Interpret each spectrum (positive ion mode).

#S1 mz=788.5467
603.5175 (100), 646.5084 (15, C39H68NO6+), 647.4963 (18), 729.4932 (9), 743.6189 (2), 744.4658 (17), 745.4711 (10)
What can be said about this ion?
Likely formula C42H78NO10P ([M+H]+, ion C42H79NO10P+). Likely class: Glycerophospholipids. This scan alone may not settle the call. It comes off at 18.2 min.

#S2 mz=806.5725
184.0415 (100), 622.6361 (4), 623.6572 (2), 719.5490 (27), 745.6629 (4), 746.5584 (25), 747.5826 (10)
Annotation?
Best ion formula, uncertain: C46H81NO8P+. This scan alone may not settle the call. Some main peaks are unassigned, so the spectrum may be mixed. It comes off at 18.2 min.

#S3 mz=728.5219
95.0859 (2), 146.9824 (100, C2H5NaO4P+), 211.2064 (3), 239.2381 (2), 413.2075 (3), 441.2389 (3), 523.4739 (42, C33H63O4+), 542.4919 (2), 543.4963 (8), 544.4994 (20), 545.4516 (37), 668.4925 (8), 669.4422 (12), 728.5195 (5, C38H76NNaO8P+ (precursor))
Identity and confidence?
Likely formula C38H76NO8P ([M+Na]+, ion C38H76NNaO8P+). Likely class: Glycerophospholipids. It comes off at 18.5 min.

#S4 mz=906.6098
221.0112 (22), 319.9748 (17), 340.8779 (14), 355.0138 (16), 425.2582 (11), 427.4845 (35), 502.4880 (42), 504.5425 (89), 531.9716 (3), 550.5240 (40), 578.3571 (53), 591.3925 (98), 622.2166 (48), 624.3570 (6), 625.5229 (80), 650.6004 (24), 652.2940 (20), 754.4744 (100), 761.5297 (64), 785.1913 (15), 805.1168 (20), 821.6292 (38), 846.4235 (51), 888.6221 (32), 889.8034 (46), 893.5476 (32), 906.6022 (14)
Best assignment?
Best ion formula, uncertain: C47H89NO13P+. This ion alone may not settle the call. It comes off at 18.6 min.

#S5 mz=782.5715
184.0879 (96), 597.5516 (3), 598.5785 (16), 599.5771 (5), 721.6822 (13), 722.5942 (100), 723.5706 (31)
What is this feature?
Best ion formula, uncertain: C44H81NO8P+. It comes off at 18.8 min.

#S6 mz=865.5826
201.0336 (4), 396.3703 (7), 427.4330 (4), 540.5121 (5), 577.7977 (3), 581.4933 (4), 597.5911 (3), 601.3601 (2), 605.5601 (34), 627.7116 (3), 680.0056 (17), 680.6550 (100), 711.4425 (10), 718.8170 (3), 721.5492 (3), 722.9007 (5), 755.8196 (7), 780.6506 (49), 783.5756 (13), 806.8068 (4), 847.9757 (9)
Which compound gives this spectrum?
Best ion formula, uncertain: C45H86O13P+. Some main peaks are unassigned, so the spectrum may be mixed. It comes off at 18.8 min.

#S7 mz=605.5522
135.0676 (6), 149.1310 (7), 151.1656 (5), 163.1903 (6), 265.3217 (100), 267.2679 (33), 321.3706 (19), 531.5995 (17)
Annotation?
Best ion formula, uncertain: C39H73O4+. Some main peaks are unassigned, so the spectrum may be mixed. It comes off at 18.9 min.

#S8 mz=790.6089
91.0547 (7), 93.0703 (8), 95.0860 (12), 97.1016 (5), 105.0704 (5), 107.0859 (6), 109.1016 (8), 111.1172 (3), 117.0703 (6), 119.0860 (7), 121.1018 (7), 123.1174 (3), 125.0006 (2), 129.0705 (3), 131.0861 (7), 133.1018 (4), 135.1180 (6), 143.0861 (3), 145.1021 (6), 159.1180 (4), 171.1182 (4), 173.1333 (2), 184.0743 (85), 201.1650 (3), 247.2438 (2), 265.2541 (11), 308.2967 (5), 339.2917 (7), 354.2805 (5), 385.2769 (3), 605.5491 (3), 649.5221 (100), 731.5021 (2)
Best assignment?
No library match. No confident formula. Small ions: 145.1021 C11H13+, 135.1180 C10H15+, 131.0861 C10H11+, 121.1018 C9H13+, 119.0860 C9H11+, 117.0703 C9H9+, 109.1016 C8H13+, 107.0859 C8H11+, 105.0704 C8H9+, 95.0860 C7H11+, 93.0703 C7H9+, 91.0547 C7H7+. It comes off at 18.9 min.

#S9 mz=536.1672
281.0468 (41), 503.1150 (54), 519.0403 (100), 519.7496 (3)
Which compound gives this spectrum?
Likely siloxane background ion. This scan alone may not settle the call. It comes off at 18.9 min.

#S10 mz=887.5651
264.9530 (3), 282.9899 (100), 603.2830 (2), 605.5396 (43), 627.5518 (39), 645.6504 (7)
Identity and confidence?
Best ion formula, uncertain: C45H85NaO13P+. This scan alone may not settle the call. It comes off at 18.9 min.

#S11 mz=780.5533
146.9824 (78, C2H5NaO4P+), 184.0742 (5), 439.2243 (3), 467.2555 (2), 575.5059 (36, C37H67O4+), 597.4880 (100), 721.4808 (69, C39H71NaO8P+), 780.5545 (47, C42H80NNaO8P+ (precursor))
What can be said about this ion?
Likely formula C42H80NO8P ([M+Na]+, ion C42H80NNaO8P+). Likely class: Glycerophospholipids. It comes off at 18.9 min.

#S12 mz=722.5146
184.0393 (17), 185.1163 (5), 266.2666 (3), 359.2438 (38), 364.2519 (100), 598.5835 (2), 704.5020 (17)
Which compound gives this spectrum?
Best ion formula, uncertain: C41H73NO7P+. This scan alone may not settle the call. It comes off at 19.0 min.

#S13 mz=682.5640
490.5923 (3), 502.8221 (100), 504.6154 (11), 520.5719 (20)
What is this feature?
Composition C40H76NO7+; not identified further. This scan alone may not settle the call. Some main peaks are unassigned, so the spectrum may be mixed. It comes off at 19.2 min.

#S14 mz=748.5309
184.0962 (21), 185.0800 (5), 186.0903 (2), 359.3325 (29, C25H43O+), 390.3499 (100), 624.6675 (3), 690.5880 (3), 730.6190 (14)
What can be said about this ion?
Composition C43H75NO7P+; not identified further. Likely class: Glycerophospholipids. This scan alone may not settle the call. It comes off at 19.2 min.

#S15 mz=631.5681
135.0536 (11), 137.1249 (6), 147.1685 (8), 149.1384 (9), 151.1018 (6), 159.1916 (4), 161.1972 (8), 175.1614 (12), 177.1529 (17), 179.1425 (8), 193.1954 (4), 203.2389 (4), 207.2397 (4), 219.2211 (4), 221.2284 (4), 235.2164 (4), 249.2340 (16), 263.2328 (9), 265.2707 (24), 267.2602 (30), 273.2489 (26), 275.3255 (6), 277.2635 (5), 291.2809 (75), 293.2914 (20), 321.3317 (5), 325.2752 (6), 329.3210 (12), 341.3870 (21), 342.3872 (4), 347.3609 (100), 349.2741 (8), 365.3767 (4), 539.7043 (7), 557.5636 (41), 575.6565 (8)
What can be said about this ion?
Best ion formula, uncertain: C41H75O4+. Some main peaks are unassigned, so the spectrum may be mixed. It comes off at 19.2 min.

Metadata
Source: Homo sapiens
Mass spectrometer: LTQ Orbitrap Velos
Study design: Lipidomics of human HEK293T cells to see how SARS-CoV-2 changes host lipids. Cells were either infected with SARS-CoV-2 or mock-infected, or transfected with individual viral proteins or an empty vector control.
Time: 48 h
Material: cells
Strain: HEK293T
Study: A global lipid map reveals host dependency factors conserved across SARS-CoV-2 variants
